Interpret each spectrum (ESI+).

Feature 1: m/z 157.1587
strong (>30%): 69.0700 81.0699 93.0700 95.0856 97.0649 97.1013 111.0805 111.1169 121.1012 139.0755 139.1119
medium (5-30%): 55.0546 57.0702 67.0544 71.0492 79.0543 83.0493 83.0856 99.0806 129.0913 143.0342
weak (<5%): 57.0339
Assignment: Ion C10H21O+, likely [M+H]+ of C10H20O; structure open. RT 19.6 min.

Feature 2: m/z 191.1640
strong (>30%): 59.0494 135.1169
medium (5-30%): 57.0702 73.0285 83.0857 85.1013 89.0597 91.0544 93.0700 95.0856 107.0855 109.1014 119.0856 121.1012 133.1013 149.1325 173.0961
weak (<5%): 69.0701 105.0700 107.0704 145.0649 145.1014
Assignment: Ion C10H23O3+, likely [M+H]+ of C10H22O3; structure open. RT 19.2 min.
Fragment ions: 121.1012 = C9H13+ loss of CH10O3; 109.1014 = C8H13+ loss of C2H10O3; 107.0855 = C8H11+ loss of C2H12O3; 107.0704 = C4H11O3+ loss of C6H12; 95.0856 = C7H11+ loss of C3H12O3; 93.0700 = C7H9+ loss of C3H14O3; 89.0597 = C4H9O2+; 85.1013 = C6H13+; 83.0857 = C6H11+; 73.0285 = C3H5O2+; 69.0701 = C5H9+; 59.0494 = C3H7O+; 57.0702 = C4H9+

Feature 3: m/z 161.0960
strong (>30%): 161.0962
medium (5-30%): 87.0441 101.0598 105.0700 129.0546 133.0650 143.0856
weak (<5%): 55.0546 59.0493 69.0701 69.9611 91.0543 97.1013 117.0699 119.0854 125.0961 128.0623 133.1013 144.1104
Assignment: Ion formula C11H13O+; adduct and structure open. RT 19.6 min.

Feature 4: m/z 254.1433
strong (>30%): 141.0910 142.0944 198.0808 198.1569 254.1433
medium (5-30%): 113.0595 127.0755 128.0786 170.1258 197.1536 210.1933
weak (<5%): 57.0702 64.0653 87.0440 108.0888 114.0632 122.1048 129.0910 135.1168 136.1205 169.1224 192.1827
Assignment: [M+H]+ of C11H19N5S, probably Irgarol, CSc1nc(NC2CC2)nc(NC(C)(C)C)n1. RT 19.1 min.

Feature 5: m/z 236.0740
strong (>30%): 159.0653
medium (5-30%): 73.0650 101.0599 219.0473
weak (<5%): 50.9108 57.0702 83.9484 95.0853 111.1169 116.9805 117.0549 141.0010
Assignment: Ion formula C12H14NO2S+; adduct and structure open. Another ion of the same compound would help confirm this. Much of the strong signal is not assigned to this ion. RT 19.6 min.

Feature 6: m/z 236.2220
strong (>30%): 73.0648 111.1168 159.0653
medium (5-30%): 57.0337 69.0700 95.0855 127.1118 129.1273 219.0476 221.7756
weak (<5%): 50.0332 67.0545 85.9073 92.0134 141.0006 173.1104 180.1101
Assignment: Ion formula C12H30NO3+; adduct and structure open. Another ion of the same compound would help confirm this. RT 19.5 min.
Fragment ions: 129.1273 = C8H17O+; 127.1118 = C8H15O+; 111.1168 = C8H15+; 95.0855 = C7H11+; 73.0648 = C4H9O+; 69.0700 = C5H9+; 57.0337 = C3H5O+

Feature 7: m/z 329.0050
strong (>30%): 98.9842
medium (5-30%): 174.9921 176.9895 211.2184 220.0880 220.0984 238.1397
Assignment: Best ion formula, uncertain: C9H19Cl3O4P+. What was isolated is the M+2 isotope of that ion. RT 19.0 min.

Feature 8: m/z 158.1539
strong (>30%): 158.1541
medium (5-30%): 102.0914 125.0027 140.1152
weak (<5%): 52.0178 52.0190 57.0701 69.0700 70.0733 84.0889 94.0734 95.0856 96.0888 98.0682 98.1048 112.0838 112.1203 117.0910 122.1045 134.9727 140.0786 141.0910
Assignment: Ion formula C9H20NO+; adduct and structure open. RT 19.0 min.

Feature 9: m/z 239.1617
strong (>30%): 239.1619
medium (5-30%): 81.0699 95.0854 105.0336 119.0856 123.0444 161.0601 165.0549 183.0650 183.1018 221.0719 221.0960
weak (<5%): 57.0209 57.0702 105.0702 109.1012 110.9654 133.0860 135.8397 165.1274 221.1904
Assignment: Ion formula C12H24NaO3+; adduct and structure open. Another ion of the same compound would help confirm this. RT 19.2 min.

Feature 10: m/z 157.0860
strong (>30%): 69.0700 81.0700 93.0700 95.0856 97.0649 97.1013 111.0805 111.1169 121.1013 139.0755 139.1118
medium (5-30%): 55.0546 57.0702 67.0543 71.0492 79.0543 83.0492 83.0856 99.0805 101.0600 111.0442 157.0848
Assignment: Ion C8H13O3+, likely [M+H]+ of C8H12O3; structure open. RT 19.6 min.
Fragment ions: 157.0848 = precursor; 139.0755 = C8H11O2+ loss of H2O; 111.0805 = C7H11O+ loss of CH2O2; 111.0442 = C6H7O2+ loss of C2H6O; 101.0600 = C5H9O2+ loss of C3H4O; 99.0805 = C6H11O+ loss of C2H2O2; 97.0649 = C6H9O+ loss of C2H4O2; 95.0856 = C7H11+ loss of CH2O3; 93.0700 = C7H9+ loss of CH2O2 + H2O; 83.0856 = C6H11+ loss of C2H2O3; 83.0492 = C5H7O+ loss of C3H6O2; 81.0700 = C6H9+ loss of C2H4O3; 79.0543 = C6H7+ loss of C2H6O3; 71.0492 = C4H7O+ loss of C4H6O2; 69.0700 = C5H9+ loss of C3H4O3; 67.0543 = C5H7+ loss of C3H6O3; 57.0702 = C4H9+; 55.0546 = C4H7+

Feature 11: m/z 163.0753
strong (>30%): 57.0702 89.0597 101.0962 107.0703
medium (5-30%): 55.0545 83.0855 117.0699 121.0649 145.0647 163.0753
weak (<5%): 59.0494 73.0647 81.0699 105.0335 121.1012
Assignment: Ion formula C10H11O2+; adduct and structure open. RT 19.0 min.

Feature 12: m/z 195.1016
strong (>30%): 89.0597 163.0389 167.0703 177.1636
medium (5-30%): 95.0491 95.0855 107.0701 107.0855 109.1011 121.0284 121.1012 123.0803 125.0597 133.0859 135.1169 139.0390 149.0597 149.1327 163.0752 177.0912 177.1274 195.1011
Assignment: Ion C11H15O3+, likely [M+H]+ of C11H14O3; structure open. RT 19.5 min.
Fragment ions: 195.1011 = precursor; 177.0912 = C11H13O2+ loss of H2O; 167.0703 = C9H11O3+ loss of C2H4; 163.0752 = C10H11O2+ loss of CH4O; 149.0597 = C9H9O2+ loss of C2H6O; 139.0390 = C7H7O3+ loss of C4H8; 125.0597 = C7H9O2+ loss of C4H6O; 123.0803 = C8H11O+ loss of C3H4O2; 121.1012 = C9H13+ loss of C2H2O3; 121.0284 = C7H5O2+ loss of C4H10O; 109.1011 = C8H13+ loss of C3H2O3; 107.0855 = C8H11+ loss of C3H4O3; 107.0701 = C4H11O3+ loss of C7H4; 95.0855 = C7H11+; 95.0491 = C6H7O+

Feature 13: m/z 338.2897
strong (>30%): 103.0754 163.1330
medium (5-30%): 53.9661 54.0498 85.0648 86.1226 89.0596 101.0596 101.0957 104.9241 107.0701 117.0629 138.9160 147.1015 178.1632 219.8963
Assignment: Low-mass fragments fit 163.1330 C8H19O3+, 107.0701 C4H11O3+, 103.0754 C5H11O2+, 101.0957 C6H13O+, 101.0596 C5H9O2+, 89.0596 C4H9O2+, 85.0648 C5H9O+. RT 19.2 min.

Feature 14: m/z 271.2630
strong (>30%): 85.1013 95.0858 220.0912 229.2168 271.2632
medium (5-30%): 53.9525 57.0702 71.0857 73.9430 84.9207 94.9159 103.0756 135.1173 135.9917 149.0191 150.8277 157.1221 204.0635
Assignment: Ion C17H35O2+, likely [M+H]+ of C17H34O2; structure open. RT 19.4 min.
Candidates for C17H34O2 [M+H]+, with the chance of each: Isopropyl myristate, CCCCCCCCCCCCCC(=O)OC(C)C: 36%; Propyl tetradecanoate, CCCCCCCCCCCCCC(=O)OCCC: 5%; other: 59%
Fragment ions: 271.2632 = precursor; 229.2168 = C14H29O2+ loss of C3H6; 157.1221 = C9H17O2+; 135.1173 = C10H15+; 103.0756 = C5H11O2+; 95.0858 = C7H11+; 85.1013 = C6H13+; 71.0857 = C5H11+; 57.0702 = C4H9+

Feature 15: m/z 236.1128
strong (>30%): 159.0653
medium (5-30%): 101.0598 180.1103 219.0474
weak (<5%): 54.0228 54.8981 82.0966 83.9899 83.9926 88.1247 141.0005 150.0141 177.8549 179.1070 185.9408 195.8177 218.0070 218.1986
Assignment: [M+NH4]+ of C9H14O6; best candidate, uncertain: triacetin, CC(=O)OCC(COC(C)=O)OC(C)=O. RT 19.0 min.
Candidates for C9H14O6 [M+NH4]+, with the chance of each: triacetin, CC(=O)OCC(COC(C)=O)OC(C)=O: 55%; 1,1-diacetyloxypropan-2-yl acetate, CC(=O)OC(C)C(OC(C)=O)OC(C)=O: 14%; other: 31%
Fragment ions: 159.0653 = C7H11O4+ loss of C2H7NO2; 101.0598 = C5H9O2+

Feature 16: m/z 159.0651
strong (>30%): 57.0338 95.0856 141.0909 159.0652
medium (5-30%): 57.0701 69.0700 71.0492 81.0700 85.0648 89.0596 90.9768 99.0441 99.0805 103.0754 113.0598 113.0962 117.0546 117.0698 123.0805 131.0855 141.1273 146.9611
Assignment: Ion formula C7H11O4+; adduct and structure open. Possibly formed in the source. RT 19.0 min.

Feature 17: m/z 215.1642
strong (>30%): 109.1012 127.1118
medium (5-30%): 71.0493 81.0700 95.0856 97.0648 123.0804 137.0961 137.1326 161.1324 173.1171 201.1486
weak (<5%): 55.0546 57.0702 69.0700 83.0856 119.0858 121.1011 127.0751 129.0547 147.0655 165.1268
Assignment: Ion C12H23O3+, likely [M+H]+ of C12H22O3; structure open. RT 19.2 min.
Fragment ions: 201.1486 = C11H21O3+ loss of CH2; 173.1171 = C9H17O3+ loss of C3H6; 161.1324 = C12H17+ loss of 3 H2O; 137.1326 = C10H17+ loss of C2H6O3; 137.0961 = C9H13O+ loss of C3H10O2; 127.1118 = C8H15O+ loss of C4H8O2; 127.0751 = C7H11O2+ loss of C5H12O; 121.1011 = C9H13+ loss of C3H10O3; 109.1012 = C8H13+; 97.0648 = C6H9O+; 95.0856 = C7H11+; 81.0700 = C6H9+; 71.0493 = C4H7O+; 69.0700 = C5H9+

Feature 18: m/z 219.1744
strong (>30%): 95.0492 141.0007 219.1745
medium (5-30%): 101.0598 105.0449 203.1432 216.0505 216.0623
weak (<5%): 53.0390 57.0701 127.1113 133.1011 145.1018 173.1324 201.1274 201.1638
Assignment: Best ion formula, uncertain: C15H23O+. RT 19.3 min.

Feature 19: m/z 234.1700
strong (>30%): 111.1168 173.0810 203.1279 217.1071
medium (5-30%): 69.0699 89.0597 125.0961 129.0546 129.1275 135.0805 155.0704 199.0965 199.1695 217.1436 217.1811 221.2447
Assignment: Ion C11H24NO4+, likely [M+NH4]+ of C11H20O4; structure open. Much of the strong signal is not assigned to this ion. RT 19.2 min.

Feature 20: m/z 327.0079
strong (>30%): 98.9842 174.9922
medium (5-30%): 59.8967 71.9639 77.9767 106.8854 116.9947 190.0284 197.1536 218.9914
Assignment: Best ion formula, uncertain: C9H19Cl3O4P+. Class: Organic phosphoric acids and derivatives. RT 19.1 min.
Candidates for C9H18Cl3O4P [M+H]+, with the chance of each: Tris(1-chloro-2-propyl)phosphate, CC(CCl)OP(=O)(OC(C)CCl)OC(C)CCl: 30%; Tris(2-chloropropyl) phosphate, CC(Cl)COP(=O)(OCC(C)Cl)OCC(C)Cl: 7%; other: 63%

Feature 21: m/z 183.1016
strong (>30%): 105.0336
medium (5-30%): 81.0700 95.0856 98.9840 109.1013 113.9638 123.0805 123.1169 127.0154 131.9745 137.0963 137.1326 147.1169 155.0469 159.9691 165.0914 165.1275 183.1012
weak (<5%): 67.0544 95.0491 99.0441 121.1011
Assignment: Ion C10H15O3+, likely [M+H]+ of C10H14O3; structure open. RT 19.6 min.
Fragment ions: 183.1012 = precursor; 165.0914 = C10H13O2+ loss of H2O; 137.0963 = C9H13O+ loss of CH2O2; 123.0805 = C8H11O+ loss of C2H4O2; 109.1013 = C8H13+ loss of C2H2O3; 105.0336 = C7H5O+ loss of C3H10O2; 95.0856 = C7H11+ loss of C3H4O3; 95.0491 = C6H7O+ loss of C4H8O2; 81.0700 = C6H9+

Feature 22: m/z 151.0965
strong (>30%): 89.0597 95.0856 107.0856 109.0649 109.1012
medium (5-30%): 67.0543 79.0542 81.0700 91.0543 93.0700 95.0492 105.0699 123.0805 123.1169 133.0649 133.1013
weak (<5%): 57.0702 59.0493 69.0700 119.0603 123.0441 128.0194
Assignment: Ion C6H15O4+, likely [M+H]+ of C6H14O4; structure open. Much of the strong signal is not assigned to this ion. RT 19.0 min.

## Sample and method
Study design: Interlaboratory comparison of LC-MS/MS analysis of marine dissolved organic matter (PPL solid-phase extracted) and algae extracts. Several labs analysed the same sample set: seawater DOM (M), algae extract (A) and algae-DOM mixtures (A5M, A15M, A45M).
Sample: run type: blank; method: laboratory 24
Title: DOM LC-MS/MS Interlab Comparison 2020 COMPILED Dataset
